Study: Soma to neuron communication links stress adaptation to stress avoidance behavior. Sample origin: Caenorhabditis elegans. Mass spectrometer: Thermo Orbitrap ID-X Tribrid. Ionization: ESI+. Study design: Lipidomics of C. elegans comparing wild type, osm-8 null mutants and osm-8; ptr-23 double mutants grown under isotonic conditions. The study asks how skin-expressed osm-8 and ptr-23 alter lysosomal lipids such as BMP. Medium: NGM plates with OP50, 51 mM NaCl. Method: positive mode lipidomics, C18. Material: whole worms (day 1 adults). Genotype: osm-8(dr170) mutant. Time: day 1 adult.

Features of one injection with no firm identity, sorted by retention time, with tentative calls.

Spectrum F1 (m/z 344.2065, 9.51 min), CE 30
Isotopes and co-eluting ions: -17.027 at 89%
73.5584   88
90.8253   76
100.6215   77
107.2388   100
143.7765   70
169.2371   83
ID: Ion formula C17H30NO6+; adduct and structure open. This ion alone may not settle the call. Some main peaks are unassigned, so the spectrum may be mixed.

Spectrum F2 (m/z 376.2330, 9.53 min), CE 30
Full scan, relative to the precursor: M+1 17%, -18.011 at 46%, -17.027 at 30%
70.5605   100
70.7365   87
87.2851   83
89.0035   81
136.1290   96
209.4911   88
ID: Tentative composition C18H34NO7+. A better scan would help confirm this. Some main peaks are unassigned, so the spectrum may be mixed.

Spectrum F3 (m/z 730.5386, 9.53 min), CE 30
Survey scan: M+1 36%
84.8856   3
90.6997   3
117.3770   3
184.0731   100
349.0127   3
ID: Likely formula C40H76NO8P ([M+H]+, ion C40H77NO8P+). Likely class: Glycerophospholipids. (p = 0.73).
Peaks: 184.0731 = C5H15NO4P+

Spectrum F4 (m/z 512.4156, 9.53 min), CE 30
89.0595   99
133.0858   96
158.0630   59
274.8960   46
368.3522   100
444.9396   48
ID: Tentative composition C26H58NO8+. A better scan would help confirm this. (p = 0.89).
Peaks: 89.0595 = C4H9O2+; 133.0858 = C6H13O3+; 368.3522 = C23H46NO2+

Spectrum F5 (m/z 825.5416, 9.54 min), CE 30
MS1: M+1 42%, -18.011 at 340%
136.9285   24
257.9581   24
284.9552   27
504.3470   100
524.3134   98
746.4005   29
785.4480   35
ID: Tentative composition C47H79NaO8P+. This ion alone may not settle the call.

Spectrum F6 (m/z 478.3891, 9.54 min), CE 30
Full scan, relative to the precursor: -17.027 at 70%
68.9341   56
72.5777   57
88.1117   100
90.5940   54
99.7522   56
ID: Tentative composition C29H52NO4+. A better scan would help confirm this. Some main peaks are unassigned, so the spectrum may be mixed.

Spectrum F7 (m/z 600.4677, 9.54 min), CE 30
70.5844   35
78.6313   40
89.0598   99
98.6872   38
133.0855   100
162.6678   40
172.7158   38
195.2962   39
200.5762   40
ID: Polidocanol, CCCCCCCCCCCCOCCOCCOCCOCCOCCOCCOCCOCCOCCO or a close isomer (C30H62O10, [M+NH4]+). Some main peaks are unassigned, so the spectrum may be mixed.

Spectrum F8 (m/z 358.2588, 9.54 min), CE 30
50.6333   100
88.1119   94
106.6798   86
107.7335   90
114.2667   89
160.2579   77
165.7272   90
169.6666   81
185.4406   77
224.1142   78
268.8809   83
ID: Tentative composition C19H36NO5+. A better scan would help confirm this. Some main peaks are unassigned, so the spectrum may be mixed. The spectrum may be mixed.

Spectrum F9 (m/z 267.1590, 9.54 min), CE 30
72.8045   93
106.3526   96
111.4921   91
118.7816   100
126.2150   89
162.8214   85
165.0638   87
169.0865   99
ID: Tentative composition C15H23O4+. Some main peaks are unassigned, so the spectrum may be mixed.

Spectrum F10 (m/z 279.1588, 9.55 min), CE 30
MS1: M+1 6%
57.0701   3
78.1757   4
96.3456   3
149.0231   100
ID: Likely formula C16H22O4 ([M+H]+, ion C16H23O4+). Likely class: Benzene and substituted derivatives. A better scan would help confirm this. (p = 0.79).
Peaks: 149.0231 = C8H5O3+
Ranked candidates for C16H22O4 [M+H]+: Dibutyl phthalate, CCCCOC(=O)c1ccccc1C(=O)OCCCC, p=30%; Diisobutyl phthalate, CC(C)COC(=O)c1ccccc1C(=O)OCC(C)C, p=10%; other, p=60%

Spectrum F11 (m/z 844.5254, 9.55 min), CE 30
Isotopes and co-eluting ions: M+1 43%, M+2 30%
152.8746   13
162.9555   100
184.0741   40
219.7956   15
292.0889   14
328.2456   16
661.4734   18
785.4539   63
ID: Likely the lipid PC 38:6 (C46H80NO8P, [M+K]+). This ion alone may not settle the call. (p = 0.84).
Peaks: 162.9555 = C2H5KO4P+; 184.0741 = C7H15KNO2+

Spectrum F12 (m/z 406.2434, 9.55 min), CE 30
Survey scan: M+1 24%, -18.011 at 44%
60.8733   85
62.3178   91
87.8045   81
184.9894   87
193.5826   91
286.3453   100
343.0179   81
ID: Tentative composition C19H36NO8+. A better scan would help confirm this. Some main peaks are unassigned, so the spectrum may be mixed.

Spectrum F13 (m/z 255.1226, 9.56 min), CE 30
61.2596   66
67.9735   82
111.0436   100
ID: Tentative composition C13H19O5+. This ion alone may not settle the call. Some main peaks are unassigned, so the spectrum may be mixed. The spectrum may be mixed.

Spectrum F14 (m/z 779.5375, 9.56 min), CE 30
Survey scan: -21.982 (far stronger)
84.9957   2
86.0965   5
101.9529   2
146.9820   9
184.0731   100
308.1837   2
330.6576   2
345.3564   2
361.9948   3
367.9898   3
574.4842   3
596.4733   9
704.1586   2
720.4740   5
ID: Tentative composition C42H78NNaO8P+. The selected precursor is its M+1 isotope peak. (p = 0.70)

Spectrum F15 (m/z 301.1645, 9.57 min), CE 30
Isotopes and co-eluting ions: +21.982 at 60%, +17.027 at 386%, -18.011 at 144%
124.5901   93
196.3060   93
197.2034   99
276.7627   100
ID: Tentative composition C15H25O6+. This ion alone may not settle the call. Some main peaks are unassigned, so the spectrum may be mixed.

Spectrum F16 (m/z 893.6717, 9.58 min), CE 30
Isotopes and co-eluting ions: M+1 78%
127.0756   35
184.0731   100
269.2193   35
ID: Tentative composition C51H94N2O8P+.
Peaks: 127.0756 = C7H11O2+; 184.0731 = C5H15NO4P+

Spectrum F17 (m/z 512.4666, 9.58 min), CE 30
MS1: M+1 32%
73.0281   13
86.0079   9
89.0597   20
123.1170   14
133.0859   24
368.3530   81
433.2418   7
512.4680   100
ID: Tentative composition C31H62NO4+.

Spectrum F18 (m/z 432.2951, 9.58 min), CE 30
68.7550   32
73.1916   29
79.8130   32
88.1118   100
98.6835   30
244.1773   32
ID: Tentative composition C22H42NO7+. A better scan would help confirm this. The spectrum may be mixed.

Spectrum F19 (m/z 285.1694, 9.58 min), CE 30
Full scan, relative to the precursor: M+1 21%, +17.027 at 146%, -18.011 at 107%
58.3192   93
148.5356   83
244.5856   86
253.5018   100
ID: Tentative composition C15H25O5+. This ion alone may not settle the call. Some main peaks are unassigned, so the spectrum may be mixed.

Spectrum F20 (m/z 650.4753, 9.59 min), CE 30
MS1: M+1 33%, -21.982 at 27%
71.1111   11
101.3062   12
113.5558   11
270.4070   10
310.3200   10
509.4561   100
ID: Tentative composition C34H69NO8P+. Likely class: Glycerophospholipids. A better scan would help confirm this. (p = 0.88).
Peaks: 509.4561 = C32H61O4+

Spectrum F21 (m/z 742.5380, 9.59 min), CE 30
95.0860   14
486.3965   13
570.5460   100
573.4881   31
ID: Tentative composition C41H77NO8P+. Likely class: Glycerophospholipids. (p = 0.70) The spectrum may be mixed.
Peaks: 95.0860 = C7H11+; 570.5460 = C35H72NO4+; 573.4881 = C37H65O4+

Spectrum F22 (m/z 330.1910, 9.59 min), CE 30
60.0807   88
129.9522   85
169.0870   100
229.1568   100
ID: Tentative composition C16H28NO6+. A better scan would help confirm this. The spectrum may be mixed.
